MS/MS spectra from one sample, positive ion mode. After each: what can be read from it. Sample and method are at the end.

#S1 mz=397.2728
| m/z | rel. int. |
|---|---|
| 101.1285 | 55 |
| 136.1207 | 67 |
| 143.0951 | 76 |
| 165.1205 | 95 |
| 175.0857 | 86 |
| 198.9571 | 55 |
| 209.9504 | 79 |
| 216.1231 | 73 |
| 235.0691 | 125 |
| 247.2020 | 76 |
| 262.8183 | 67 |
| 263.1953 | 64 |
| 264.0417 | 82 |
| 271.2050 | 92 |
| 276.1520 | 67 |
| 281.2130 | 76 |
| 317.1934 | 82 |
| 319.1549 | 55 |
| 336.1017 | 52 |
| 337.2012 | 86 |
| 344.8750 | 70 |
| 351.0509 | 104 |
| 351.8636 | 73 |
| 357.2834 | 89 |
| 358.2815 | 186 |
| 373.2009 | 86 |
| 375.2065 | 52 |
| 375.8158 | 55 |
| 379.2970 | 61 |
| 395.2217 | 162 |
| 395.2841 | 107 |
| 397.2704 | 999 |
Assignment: Tentative composition C26H37O3+. A better scan would help confirm this. tR 4.4 min.

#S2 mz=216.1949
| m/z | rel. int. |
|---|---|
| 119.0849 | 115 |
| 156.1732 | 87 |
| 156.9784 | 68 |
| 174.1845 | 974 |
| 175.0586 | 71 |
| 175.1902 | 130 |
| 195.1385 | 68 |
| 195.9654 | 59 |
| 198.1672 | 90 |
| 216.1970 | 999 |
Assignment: Precursor loses C2H2O to 174.1845. Fragments with one fitting formula: 174.1845 C10H24NO+. Candidate ion formulas, none certain: C12H26NO2+ (score 0.09, explains 30%). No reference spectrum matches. tR 4.5 min.

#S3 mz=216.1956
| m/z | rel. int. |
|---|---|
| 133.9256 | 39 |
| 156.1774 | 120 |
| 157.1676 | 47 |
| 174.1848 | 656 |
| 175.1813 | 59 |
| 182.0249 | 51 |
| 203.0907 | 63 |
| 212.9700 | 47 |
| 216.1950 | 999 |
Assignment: Ion C12H26NO2+, likely [M+H]+ of C12H25NO2; structure open. A better scan would help confirm this. Confidence 0.87. tR 4.5 min.
Candidates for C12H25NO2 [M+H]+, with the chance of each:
CC(=O)NCCCCCCCCCCO (in silico): 0.09
CC(=O)OCCCCCCCCCCN (in silico): 0.04
not listed: 0.87
Peak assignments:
216.1950: C12H26NO2+ (precursor)
174.1848: C10H24NO+ loss of C2H2O

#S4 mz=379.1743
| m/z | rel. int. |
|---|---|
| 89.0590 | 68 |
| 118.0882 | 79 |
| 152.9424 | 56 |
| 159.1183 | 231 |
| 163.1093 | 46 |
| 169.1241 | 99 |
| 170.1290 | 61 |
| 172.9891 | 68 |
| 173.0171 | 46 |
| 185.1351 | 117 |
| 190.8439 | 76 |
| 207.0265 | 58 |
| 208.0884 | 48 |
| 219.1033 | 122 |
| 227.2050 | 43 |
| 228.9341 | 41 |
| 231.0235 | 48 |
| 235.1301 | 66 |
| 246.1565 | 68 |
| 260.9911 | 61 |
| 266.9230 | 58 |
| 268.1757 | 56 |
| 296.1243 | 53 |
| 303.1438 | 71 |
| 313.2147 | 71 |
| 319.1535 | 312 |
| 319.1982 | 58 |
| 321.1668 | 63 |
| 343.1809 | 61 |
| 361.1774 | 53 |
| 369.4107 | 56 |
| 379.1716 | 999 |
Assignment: Tentative composition C20H27O7+. A better scan would help confirm this. tR 4.5 min.

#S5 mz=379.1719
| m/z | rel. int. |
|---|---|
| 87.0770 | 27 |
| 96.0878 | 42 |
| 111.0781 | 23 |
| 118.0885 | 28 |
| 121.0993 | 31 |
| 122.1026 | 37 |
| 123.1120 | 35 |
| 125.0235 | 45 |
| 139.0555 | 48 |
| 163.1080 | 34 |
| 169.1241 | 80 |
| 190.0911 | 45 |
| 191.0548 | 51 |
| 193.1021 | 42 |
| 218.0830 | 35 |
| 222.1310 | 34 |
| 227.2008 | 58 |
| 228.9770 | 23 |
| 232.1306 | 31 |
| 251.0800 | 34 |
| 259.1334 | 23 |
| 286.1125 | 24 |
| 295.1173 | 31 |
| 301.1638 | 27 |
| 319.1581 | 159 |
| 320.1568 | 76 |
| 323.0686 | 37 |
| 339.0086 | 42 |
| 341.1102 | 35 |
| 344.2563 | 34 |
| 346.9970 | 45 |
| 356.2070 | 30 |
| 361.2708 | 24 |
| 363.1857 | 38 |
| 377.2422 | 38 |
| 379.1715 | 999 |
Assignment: Tentative composition C18H28NaO7+. A better scan would help confirm this. tR 4.5 min.

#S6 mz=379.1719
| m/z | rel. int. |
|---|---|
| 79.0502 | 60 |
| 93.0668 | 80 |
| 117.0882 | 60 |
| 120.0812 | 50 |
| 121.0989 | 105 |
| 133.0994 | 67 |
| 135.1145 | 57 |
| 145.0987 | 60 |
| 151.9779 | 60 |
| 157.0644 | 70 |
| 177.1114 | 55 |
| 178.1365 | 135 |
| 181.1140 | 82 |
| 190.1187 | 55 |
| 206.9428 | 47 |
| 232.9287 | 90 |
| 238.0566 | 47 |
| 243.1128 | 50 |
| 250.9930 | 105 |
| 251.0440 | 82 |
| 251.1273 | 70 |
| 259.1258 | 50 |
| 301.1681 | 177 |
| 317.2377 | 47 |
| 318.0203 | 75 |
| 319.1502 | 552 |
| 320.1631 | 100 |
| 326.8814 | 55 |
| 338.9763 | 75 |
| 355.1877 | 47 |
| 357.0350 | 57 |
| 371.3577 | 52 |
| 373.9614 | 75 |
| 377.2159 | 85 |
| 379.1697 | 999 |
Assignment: Tentative composition C18H28NaO7+. tR 4.6 min.

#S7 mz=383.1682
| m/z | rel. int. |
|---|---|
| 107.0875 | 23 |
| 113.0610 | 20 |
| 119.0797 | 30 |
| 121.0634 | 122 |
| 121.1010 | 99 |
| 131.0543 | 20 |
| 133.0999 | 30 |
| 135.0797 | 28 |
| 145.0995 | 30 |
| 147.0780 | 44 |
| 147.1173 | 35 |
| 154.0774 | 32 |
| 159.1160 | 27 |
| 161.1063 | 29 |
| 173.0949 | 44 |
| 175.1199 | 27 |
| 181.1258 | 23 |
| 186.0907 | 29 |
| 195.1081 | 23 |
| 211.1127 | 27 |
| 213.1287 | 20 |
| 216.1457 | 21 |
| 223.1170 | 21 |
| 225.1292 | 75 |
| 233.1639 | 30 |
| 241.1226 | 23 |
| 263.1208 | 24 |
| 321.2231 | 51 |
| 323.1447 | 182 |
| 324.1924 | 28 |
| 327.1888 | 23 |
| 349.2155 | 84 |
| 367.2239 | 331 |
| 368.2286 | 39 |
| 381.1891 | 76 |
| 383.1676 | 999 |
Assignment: Tentative composition C17H28NaO8+. A better scan would help confirm this. tR 4.6 min.

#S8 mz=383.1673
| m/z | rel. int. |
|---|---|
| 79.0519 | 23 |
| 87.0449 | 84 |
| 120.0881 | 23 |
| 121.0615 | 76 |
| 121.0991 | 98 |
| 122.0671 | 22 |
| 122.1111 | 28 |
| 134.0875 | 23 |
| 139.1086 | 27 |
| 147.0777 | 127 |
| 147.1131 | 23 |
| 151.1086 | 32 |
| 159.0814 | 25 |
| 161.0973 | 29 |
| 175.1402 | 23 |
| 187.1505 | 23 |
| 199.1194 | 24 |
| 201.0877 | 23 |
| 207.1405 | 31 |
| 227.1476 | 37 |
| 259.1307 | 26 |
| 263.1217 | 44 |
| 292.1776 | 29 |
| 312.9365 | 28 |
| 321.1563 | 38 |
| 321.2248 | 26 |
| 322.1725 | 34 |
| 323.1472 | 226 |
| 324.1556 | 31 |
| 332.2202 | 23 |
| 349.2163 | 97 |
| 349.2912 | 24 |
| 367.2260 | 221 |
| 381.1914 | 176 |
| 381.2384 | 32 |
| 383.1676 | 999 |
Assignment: Tentative composition C17H28NaO8+. tR 4.6 min.

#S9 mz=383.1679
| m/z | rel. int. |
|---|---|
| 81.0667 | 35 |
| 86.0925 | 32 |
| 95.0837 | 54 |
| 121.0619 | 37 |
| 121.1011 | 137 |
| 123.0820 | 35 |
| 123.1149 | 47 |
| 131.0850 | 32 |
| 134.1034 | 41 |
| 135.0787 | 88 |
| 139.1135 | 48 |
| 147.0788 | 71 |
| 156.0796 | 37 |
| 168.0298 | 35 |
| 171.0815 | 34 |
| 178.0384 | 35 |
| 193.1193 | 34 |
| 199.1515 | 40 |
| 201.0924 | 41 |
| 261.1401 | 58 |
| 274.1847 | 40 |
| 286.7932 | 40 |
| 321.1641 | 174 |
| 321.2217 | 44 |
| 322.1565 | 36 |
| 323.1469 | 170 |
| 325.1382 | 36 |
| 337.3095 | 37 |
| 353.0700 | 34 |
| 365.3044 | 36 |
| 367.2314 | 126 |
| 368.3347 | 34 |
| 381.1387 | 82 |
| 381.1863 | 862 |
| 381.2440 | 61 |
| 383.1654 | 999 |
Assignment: Tentative composition C17H28NaO8+. tR 4.6 min.

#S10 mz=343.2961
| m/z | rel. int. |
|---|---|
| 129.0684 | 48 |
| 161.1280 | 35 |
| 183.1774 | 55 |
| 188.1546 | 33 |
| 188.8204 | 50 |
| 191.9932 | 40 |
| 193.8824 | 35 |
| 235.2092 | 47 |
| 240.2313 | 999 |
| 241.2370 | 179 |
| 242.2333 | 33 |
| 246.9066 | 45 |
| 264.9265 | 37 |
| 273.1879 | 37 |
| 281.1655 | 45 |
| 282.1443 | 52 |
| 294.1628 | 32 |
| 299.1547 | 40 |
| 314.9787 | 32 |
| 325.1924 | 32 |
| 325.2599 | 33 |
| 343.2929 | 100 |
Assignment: Ion formula C19H39N2O3+; adduct and structure open. Class: Carboxylic acids and derivatives. A better scan would help confirm this. Confidence 0.94. tR 4.7 min.
Peak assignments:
343.2929: C19H39N2O3+ (precursor)
240.2313: C15H30NO+ loss of C4H9NO2

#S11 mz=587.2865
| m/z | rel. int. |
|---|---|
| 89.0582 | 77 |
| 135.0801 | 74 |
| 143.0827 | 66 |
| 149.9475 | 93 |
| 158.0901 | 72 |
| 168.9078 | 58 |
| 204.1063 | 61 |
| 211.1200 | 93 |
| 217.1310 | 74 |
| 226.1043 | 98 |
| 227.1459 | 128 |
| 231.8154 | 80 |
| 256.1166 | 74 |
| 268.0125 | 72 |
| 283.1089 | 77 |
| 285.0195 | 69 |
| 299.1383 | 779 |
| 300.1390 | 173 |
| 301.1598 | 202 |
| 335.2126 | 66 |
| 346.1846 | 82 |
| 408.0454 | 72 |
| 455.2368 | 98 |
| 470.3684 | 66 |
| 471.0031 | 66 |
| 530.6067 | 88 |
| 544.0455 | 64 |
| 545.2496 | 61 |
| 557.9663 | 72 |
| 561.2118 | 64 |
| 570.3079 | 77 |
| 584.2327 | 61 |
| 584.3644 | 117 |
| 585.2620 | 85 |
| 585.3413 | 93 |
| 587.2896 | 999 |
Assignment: Tentative composition C33H39N4O6+. Class: Tetrapyrroles and derivatives. Confidence 0.63. tR 4.7 min.
Candidates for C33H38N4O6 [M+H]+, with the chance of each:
CC=C1C(=Cc2[nH]c(C=c3[nH]c(=CC4=NC(=O)C(CC)=C4C)c(C)c3CCC(=O)O)c(CCC(=O)O)c2C)N=C(O)C1C: 0.16
C=Cc1c(CC2=NC(=O)C(CCC(=O)O)=C2C)[nH]c(Cc2[nH]c(CC3=NC(=O)C(CCC(=O)O)=C3C)c(C)c2CC)c1C: 0.04
not listed: 0.80
Peak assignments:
587.2896: C33H39N4O6+ (precursor)
455.2368: C32H29N3+•
346.1846: C14H26N4O6+•
335.2126: C22H27N2O+
301.1598: C22H21O+
299.1383: C17H19N2O3+
256.1166: C12H18NO5+
226.1043: C6H16N3O6+
211.1200: C11H17NO3+•
135.0801: C9H11O+

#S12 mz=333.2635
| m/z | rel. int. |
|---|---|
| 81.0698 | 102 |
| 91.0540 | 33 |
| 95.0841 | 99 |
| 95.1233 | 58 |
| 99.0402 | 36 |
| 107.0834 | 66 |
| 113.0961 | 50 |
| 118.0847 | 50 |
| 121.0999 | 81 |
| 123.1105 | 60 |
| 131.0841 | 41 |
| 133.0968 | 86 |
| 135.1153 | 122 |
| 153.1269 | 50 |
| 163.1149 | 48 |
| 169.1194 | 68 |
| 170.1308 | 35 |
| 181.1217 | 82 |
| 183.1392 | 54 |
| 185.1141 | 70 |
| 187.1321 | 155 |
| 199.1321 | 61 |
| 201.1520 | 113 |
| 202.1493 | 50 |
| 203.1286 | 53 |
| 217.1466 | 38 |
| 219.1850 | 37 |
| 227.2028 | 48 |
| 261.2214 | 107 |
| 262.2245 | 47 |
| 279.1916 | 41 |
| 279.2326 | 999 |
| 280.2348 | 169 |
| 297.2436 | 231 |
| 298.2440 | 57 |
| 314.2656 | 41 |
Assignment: Ion C18H37O5+, likely [M+H]+ of C18H36O5; structure open. A better scan would help confirm this. Confidence 0.76. tR 4.8 min.
Candidates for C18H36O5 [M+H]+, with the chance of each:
Isophloionolic acid, O=C(O)CCCCCCCC(O)C(O)CCCCCCCCO: 0.13
9,10,13-trihydroxystearic acid, CCCCCC(O)CCC(O)C(O)CCCCCCCC(=O)O: 0.05
9,10,12-trihydroxyoctadecanoic acid, CCCCCCC(O)CC(O)C(O)CCCCCCCC(=O)O: 0.04
not listed: 0.78
Peak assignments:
297.2436: C18H33O3+ loss of 2 H2O
279.2326: C18H31O2+ loss of 3 H2O
261.2214: C18H29O+ loss of H8O4
203.1286: C10H19O4+ loss of C8H18O
187.1321: C10H19O3+ loss of C8H18O2
181.1217: C11H17O2+ loss of C7H20O3
153.1269: C10H17O+ loss of C8H20O4
121.0999: C9H13+
113.0961: C7H13O+
81.0698: C6H9+

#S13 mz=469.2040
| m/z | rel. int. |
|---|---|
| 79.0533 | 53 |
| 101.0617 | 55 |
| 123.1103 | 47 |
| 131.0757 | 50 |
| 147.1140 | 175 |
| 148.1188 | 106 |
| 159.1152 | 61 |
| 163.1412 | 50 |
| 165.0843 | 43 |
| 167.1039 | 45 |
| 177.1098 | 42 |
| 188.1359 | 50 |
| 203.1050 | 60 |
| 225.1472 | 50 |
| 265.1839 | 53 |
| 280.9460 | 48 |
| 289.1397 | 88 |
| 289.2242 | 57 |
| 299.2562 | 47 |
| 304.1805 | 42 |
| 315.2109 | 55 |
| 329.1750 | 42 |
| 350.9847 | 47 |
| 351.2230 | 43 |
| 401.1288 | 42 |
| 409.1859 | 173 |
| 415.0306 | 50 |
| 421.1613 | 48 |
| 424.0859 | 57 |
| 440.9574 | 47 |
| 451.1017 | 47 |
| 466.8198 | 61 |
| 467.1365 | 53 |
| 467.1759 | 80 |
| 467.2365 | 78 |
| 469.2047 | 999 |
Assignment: Tentative composition C21H34NaO10+. tR 4.8 min.

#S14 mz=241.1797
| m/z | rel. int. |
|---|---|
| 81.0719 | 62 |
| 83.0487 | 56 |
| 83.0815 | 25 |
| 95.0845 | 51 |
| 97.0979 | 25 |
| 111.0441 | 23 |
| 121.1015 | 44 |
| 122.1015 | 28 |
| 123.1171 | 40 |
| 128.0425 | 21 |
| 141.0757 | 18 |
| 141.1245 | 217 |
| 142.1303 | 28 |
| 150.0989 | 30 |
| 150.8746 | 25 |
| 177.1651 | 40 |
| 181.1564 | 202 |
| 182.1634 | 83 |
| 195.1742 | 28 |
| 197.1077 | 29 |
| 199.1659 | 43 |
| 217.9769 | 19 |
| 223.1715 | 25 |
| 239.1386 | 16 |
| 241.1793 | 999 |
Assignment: Ion formula C14H25O3+; adduct and structure open. A better scan would help confirm this. tR 4.9 min.

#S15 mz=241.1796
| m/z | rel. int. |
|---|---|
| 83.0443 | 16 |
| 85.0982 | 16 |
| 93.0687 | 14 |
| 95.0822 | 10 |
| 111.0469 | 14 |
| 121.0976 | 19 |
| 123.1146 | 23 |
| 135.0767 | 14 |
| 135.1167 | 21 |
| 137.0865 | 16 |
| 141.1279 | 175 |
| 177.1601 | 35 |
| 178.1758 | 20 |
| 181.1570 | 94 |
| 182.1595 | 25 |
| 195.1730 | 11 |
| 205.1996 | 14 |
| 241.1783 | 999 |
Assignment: Ion formula C14H25O3+; adduct and structure open. A better scan would help confirm this. tR 4.9 min.

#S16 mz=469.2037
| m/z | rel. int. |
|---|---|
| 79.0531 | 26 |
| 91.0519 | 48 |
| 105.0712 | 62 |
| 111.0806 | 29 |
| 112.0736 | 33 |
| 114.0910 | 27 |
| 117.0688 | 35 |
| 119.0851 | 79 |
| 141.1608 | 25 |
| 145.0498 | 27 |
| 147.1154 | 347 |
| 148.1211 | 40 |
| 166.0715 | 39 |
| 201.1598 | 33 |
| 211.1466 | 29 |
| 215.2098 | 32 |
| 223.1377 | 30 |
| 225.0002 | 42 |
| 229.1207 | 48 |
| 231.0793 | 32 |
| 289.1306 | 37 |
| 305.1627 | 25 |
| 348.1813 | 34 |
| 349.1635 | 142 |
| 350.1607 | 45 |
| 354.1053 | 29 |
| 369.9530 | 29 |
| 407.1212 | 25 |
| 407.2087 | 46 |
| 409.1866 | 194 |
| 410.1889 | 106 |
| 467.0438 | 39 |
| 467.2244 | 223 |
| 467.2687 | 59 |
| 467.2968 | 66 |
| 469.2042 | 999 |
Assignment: Tentative composition C21H34NaO10+. tR 4.9 min.

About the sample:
Organism: Homo sapiens
Mass spectrometer: maXis
Study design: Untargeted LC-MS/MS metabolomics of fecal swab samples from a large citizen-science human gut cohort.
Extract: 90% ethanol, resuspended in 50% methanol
Material: feces
Clinical group: unhealthy (not otherwise specified)
Title: AmericanGut3K dataset
MassIVE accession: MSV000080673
